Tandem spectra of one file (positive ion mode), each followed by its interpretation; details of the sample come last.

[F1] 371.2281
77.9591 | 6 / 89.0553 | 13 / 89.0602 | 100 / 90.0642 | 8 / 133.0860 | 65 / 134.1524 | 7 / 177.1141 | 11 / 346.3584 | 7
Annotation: Small ions: 89.0602 C4H9O2+. Formula candidates: C16H35O9+, score 0.24; C17H31N4O5+, score 0.22. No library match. Retention 3 s.

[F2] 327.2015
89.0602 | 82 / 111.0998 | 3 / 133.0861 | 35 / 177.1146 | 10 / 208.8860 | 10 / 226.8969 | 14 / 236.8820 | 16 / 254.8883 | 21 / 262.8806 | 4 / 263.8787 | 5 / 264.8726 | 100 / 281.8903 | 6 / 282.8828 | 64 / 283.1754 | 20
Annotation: Composition C14H31O8+; not identified further. Much of the strong signal is not assigned to this ion. Retention 9 s.

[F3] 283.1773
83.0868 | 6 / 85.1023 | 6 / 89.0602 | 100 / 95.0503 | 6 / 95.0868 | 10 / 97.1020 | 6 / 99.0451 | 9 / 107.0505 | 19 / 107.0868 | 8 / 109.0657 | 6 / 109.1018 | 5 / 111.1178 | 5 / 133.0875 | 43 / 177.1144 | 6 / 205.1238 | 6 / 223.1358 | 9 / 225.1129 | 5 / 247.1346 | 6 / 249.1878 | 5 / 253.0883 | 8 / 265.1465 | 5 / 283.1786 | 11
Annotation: Small ions: 111.1178 C8H15+, 109.0657 C7H9O+, 97.1020 C7H13+, 89.0602 C4H9O2+. Formula: undetermined. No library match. Retention 10 s.

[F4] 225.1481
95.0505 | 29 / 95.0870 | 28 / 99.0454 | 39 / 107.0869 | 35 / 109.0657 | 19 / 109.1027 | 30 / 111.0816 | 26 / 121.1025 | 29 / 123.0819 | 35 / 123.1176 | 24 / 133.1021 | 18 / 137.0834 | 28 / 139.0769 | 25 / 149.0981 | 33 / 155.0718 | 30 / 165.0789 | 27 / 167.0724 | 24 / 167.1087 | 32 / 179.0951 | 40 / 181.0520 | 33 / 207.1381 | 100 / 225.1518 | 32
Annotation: Composition C13H21O3+; not identified further. Retention 11 s.

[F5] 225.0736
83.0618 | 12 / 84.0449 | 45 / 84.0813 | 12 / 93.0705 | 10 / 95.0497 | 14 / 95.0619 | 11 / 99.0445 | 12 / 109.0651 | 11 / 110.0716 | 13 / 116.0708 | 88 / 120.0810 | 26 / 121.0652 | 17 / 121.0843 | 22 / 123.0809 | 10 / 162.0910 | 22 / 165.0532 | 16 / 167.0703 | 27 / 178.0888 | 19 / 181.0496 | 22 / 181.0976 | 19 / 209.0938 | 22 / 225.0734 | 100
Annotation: Mass differences fit C2H4O2 to 165.0532. Small ions: 120.0810 C8H10N+, 116.0708 C5H10NO2+, 109.0651 C7H9O+, 99.0445 C5H7O2+, 95.0497 C6H7O+, 93.0705 C7H9+, 84.0449 C4H6NO+. Formula: undetermined. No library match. Retention 36 s.

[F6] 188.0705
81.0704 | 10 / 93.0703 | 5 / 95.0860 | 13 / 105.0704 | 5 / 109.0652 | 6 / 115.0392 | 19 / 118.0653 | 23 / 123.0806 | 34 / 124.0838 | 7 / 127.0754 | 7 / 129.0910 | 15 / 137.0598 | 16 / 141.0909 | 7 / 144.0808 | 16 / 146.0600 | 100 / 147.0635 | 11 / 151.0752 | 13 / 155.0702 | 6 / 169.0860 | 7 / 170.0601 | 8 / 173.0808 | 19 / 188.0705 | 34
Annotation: Composition C11H10NO2+; not identified further. Retention 87 s.

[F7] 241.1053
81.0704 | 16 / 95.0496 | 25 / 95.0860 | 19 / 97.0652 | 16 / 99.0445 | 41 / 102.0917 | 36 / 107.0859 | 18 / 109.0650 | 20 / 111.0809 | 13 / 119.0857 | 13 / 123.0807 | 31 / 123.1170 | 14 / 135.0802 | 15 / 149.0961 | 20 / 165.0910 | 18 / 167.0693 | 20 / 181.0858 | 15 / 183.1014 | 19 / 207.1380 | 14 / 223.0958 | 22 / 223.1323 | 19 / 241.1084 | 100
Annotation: Mass differences fit H2O to 223.0958. Small ions: 123.1170 C9H15+, 119.0857 C9H11+, 111.0809 C7H11O+, 109.0650 C7H9O+, 102.0917 C5H12NO+, 99.0445 C5H7O2+, 97.0652 C6H9O+, 95.0860 C7H11+, 81.0704 C6H9+. Formula: undetermined. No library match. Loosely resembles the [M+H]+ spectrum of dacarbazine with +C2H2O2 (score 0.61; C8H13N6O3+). Retention 93 s.

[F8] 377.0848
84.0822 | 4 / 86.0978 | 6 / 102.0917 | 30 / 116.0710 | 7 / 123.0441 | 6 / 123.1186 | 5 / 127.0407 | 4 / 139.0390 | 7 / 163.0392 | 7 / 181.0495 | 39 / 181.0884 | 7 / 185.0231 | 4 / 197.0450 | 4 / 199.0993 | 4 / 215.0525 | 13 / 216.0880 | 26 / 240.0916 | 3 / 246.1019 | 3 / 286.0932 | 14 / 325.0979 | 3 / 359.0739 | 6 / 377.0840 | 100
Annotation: Mass differences fit H2O to 359.0739. Small ions: 116.0710 C5H10NO2+, 102.0917 C5H12NO+. Formula: undetermined. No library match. Retention 99 s.

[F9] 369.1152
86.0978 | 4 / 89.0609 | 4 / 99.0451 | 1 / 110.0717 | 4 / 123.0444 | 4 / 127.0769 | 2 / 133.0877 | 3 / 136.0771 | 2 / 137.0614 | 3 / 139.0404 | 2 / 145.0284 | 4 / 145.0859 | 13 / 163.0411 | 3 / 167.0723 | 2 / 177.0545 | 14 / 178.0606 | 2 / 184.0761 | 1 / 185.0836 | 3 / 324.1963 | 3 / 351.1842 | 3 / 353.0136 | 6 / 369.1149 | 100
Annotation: Small ions: 123.0444 C7H7O2+. Formula: undetermined. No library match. Retention 105 s.

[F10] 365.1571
84.0457 | 1 / 84.0819 | 1 / 86.0970 | 7 C5H12N+ / 95.0503 | 1 / 99.0455 | 2 / 107.0864 | 1 C8H11+ / 109.0662 | 1 / 110.0724 | 1 / 120.0811 | 4 C8H10N+ / 123.0821 | 2 / 129.1038 | 2 / 136.0772 | 1 / 153.0563 | 2 / 157.1334 | 3 C8H17N2O+ / 165.0566 | 1 C12H7N+• / 167.0705 | 2 C9H11O3+ / 182.0832 | 1 C12H10N2+• / 185.0810 | 4 C9H13O4+ / 185.1315 | 1 / 254.1154 | 2 / 347.1692 | 3 / 365.1567 | 100 precursor
Annotation: Ion formula probably C15H21N6O5+. This spectrum alone may not be enough to confirm it. (p = 0.52). Retention 114 s.

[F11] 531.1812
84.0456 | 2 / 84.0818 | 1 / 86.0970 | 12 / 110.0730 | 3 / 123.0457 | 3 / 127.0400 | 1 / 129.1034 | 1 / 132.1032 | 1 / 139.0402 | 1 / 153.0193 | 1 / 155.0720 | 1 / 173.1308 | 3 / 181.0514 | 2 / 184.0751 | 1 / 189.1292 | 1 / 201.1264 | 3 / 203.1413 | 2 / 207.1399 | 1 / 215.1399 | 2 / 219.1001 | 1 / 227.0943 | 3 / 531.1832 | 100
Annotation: Small ions: 127.0400 C6H7O3+, 86.0970 C5H12N+, 84.0818 C5H10N+. Formula: undetermined. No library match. Retention 119 s.

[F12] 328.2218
86.0969 | 34 C5H12N+ / 89.0602 | 22 / 99.0445 | 8 C5H7O2+ / 109.0652 | 8 C7H9O+ / 116.0708 | 10 C5H10NO2+ / 118.0864 | 26 C5H12NO2+ / 120.0809 | 8 C8H10N+ / 133.0876 | 13 / 136.0757 | 100 C8H10NO+ / 137.0796 | 8 / 169.1334 | 62 C9H17N2O+ / 172.1331 | 7 C9H18NO2+ / 173.0831 | 8 / 183.1133 | 18 C9H15N2O2+ / 185.1647 | 26 C10H21N2O+ / 190.1074 | 11 C8H16NO4+ / 197.1285 | 32 C10H17N2O2+ / 200.1059 | 16 C13H14NO+ / 211.0754 | 8 / 213.1597 | 13 C11H21N2O2+ / 230.1385 | 50 C11H20NO4+ loss of C5H10N2 / 231.1705 | 9 C11H23N2O3+ loss of C5H7NO
Annotation: Ion formula probably C16H30N3O4+. This scan alone may not settle the call. (p = 0.72). Retention 121 s.
Possible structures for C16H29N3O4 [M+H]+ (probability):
- Diprotin B, CC(C)CC(NC(=O)C1CCCN1C(=O)C(N)C(C)C)C(=O)O, p=31%
- CCC(C)C(NC(=O)C1CCCN1C(=O)C(N)C(C)C)C(=O)O, p=19%
- not listed, p=50%

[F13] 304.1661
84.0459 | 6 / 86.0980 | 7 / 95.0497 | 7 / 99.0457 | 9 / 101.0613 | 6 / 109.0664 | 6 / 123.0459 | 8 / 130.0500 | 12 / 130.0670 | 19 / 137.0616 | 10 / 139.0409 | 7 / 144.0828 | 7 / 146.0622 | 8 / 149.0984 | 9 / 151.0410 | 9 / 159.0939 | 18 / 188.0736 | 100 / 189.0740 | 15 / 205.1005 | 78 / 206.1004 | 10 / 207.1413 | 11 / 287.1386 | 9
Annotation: Small ions: 130.0500 C5H8NO3+, 95.0497 C6H7O+. Formula: undetermined. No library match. Retention 123 s.

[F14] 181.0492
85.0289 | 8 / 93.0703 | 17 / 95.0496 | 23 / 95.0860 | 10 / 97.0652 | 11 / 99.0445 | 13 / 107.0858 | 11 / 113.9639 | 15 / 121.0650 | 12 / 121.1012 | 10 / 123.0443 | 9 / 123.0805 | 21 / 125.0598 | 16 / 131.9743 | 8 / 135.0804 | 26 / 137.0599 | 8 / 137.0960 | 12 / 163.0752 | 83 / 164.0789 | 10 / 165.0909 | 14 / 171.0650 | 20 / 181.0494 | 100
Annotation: Composition C9H9O4+; not identified further. Retention 124 s.

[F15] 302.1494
86.0969 | 14 C5H12N+ / 95.0496 | 10 C6H7O+ / 99.0445 | 5 C5H7O2+ / 114.0552 | 21 C5H8NO2+ / 116.0708 | 21 C5H10NO2+ / 123.0443 | 10 C7H7O2+ / 130.0668 | 13 / 132.0809 | 22 C9H10N+ / 137.0597 | 22 C8H9O2+ / 139.0389 | 6 C7H7O3+ / 143.1197 | 8 / 144.0808 | 16 C10H10N+ / 147.0441 | 6 C9H7O2+ / 151.0390 | 29 C8H7O3+ / 159.0916 | 100 C10H11N2+ / 160.0952 | 12 / 170.0600 | 27 C11H8NO+ / 171.0789 | 7 / 172.0783 | 6 / 257.1285 | 6 C15H17N2O2+ loss of CH3NO / 285.1231 | 61 C16H17N2O3+ loss of NH3 / 286.1266 | 12
Annotation: Tentatively trp-pro, NC(Cc1c[nH]c2ccccc12)C(=O)N1CCCC1C(=O)O or a related isomer (C16H19N3O3, [M+H]+). Likely class: Carboxylic acids and derivatives. (p = 0.70). Retention 130 s.
Possible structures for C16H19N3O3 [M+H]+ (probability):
- trp-pro, NC(Cc1c[nH]c2ccccc12)C(=O)N1CCCC1C(=O)O, p=70%
- not listed, p=30%

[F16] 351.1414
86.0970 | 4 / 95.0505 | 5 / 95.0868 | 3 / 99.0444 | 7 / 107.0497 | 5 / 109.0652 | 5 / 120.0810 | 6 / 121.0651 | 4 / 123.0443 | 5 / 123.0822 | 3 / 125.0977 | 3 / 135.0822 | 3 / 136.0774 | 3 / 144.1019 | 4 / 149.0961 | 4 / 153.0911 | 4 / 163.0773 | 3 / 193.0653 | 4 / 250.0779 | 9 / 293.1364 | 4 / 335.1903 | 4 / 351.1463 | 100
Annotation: Small ions: 123.0443 C7H7O2+, 121.0651 C8H9O+, 120.0810 C8H10N+, 109.0652 C7H9O+, 107.0497 C7H7O+, 99.0444 C5H7O2+, 86.0970 C5H12N+. Formula: undetermined. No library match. Retention 132 s.

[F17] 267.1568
99.0444 | 5 C5H7O2+ / 109.0651 | 5 C7H9O+ / 123.0805 | 4 / 125.0598 | 3 C7H9O2+ / 141.0909 | 2 C8H13O2+ / 145.1010 | 3 C11H13+ / 161.1324 | 3 C12H17+ / 169.0881 | 2 / 171.1166 | 3 C13H15+ loss of H9NaO4 / 173.0960 | 4 / 185.1322 | 3 / 187.0989 | 2 / 191.1066 | 5 / 203.1428 | 3 / 209.1158 | 3 C10H18NaO3+ loss of C3H6O / 221.1532 | 4 / 231.1377 | 5 / 249.1158 | 2 / 249.1510 | 10 / 250.1542 | 2 / 251.1317 | 2 / 267.1563 | 100 precursor
Annotation: Ion formula probably C13H24NaO4+. This spectrum alone may not be enough to confirm it. (p = 0.62). Retention 133 s.
Possible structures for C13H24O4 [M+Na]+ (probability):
- Brassylic acid, O=C(O)CCCCCCCCCCCC(=O)O, p=19%
- CC(C)C(O)C1(C)CCC(C(=O)O)C(C)(C)O1, p=3%
- not listed, p=78%

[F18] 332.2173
85.0402 | 24 C3H5N2O+ / 86.0970 | 32 C5H12N+ / 95.0496 | 3 / 99.0445 | 5 C5H7O2+ / 116.0709 | 31 C5H10NO2+ / 118.0865 | 3 / 137.0613 | 15 / 137.0726 | 17 / 147.0786 | 5 / 149.0596 | 4 / 159.0764 | 18 C6H11N2O3+ / 160.1331 | 22 C8H18NO2+ / 163.0776 | 4 / 167.0702 | 15 C9H11O3+ / 167.1180 | 4 / 173.1284 | 32 C8H17N2O2+ / 176.1029 | 8 C6H14N3O3+ / 182.0923 | 20 C8H12N3O2+ / 200.1029 | 100 C8H14N3O3+ / 201.1086 | 10 / 201.1261 | 8 / 282.1806 | 7 C14H24N3O3+ loss of CH6O2
Annotation: Ion formula probably C15H30N3O5+. This scan alone may not settle the call. (p = 0.73). Retention 134 s.

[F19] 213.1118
79.0548 | 8 C6H7+ / 83.0861 | 34 C6H11+ / 93.0703 | 14 C7H9+ / 95.0860 | 37 C7H11+ / 107.0494 | 28 C7H7O+ / 107.0858 | 8 C8H11+ / 109.1015 | 16 C8H13+ / 111.0807 | 26 C7H11O+ / 121.1013 | 8 C9H13+ loss of C2H4O4 / 135.0804 | 15 C9H11O+ loss of C2H6O3 / 137.0960 | 18 C9H13O+ loss of C2H4O3 / 149.0960 | 8 C10H13O+ loss of CH2O2 + H2O / 154.1225 | 61 / 155.1065 | 26 C9H15O2+ loss of C2H2O2 / 157.0859 | 16 C8H13O3+ loss of C3H4O / 163.0752 | 29 C10H11O2+ loss of CH6O2 / 167.0702 | 82 C9H11O3+ loss of C2H6O / 168.0749 | 9 / 172.1330 | 24 / 175.0964 | 26 C8H15O4+ loss of C3H2 / 195.1032 | 23 / 213.1121 | 100 precursor
Annotation: Ion C11H17O4+, likely [M+H]+ of C11H16O4; structure open. (p = 0.90). Retention 137 s.
Possible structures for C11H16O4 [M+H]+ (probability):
- 4-(3-hydroxypropyl)-2,6-dimethoxyphenol, COc1cc(CCCO)cc(OC)c1O, p=14%
- not listed, p=86%

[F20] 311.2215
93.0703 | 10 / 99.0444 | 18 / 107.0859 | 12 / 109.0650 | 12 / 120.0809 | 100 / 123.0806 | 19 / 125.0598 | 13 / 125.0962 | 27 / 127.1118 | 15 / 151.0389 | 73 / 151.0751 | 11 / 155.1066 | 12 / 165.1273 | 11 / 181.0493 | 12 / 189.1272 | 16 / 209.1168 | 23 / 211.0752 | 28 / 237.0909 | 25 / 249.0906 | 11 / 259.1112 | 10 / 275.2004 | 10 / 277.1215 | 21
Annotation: Small ions: 120.0809 C8H10N+, 109.0650 C7H9O+, 107.0859 C8H11+, 99.0444 C5H7O2+, 93.0703 C7H9+. Formula: undetermined. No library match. Retention 148 s.

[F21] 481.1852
137.0237 | 5 C7H5O3+ / 137.0597 | 100 C8H9O2+ / 138.0630 | 9 / 151.0389 | 6 C8H7O3+ / 161.0597 | 4 / 181.0495 | 5 C9H9O4+ / 265.0851 | 9 C17H13O3+ / 285.1118 | 12 C17H17O4+ / 297.1119 | 12 C18H17O4+ / 421.1652 | 4
Annotation: Ion C27H29O8+, likely [M+H]+ of C27H28O8; structure open. (p = 0.76). Retention 164 s.

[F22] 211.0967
81.0704 | 4 / 93.0703 | 5 C7H9+ / 95.0495 | 9 C6H7O+ / 95.0860 | 3 / 97.1016 | 4 / 99.0444 | 7 C5H7O2+ / 105.0338 | 57 C7H5O+ / 106.0371 | 5 / 107.0858 | 7 C8H11+ / 109.0650 | 5 C7H9O+ / 109.1014 | 4 C8H13+ / 121.1013 | 6 C9H13+ loss of C2H2O4 / 125.0962 | 8 C8H13O+ loss of C3H2O3 / 133.1011 | 5 C10H13+ loss of CH2O4 / 135.0804 | 4 C9H11O+ loss of C2H4O3 / 149.0596 | 100 C9H9O2+ loss of C2H6O2 / 150.0629 | 12 / 151.1116 | 3 / 153.0909 | 11 C9H13O2+ loss of C2H2O2 / 167.0700 | 3 / 167.1065 | 4 C10H15O2+ loss of CO2 / 193.1226 | 5
Annotation: Tentatively 2-(2-Hydroxyethoxy)ethyl benzoate, O=C(OCCOCCO)c1ccccc1 (C11H14O4, [M+H]+). (p = 0.53). Retention 183 s.
Possible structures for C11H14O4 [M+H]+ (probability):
- 2-(2-Hydroxyethoxy)ethyl benzoate, O=C(OCCOCCO)c1ccccc1, p=53%
- not listed, p=47%

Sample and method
Species: Homo sapiens
Acquired on: Q Exactive
Material: skin swab
Project: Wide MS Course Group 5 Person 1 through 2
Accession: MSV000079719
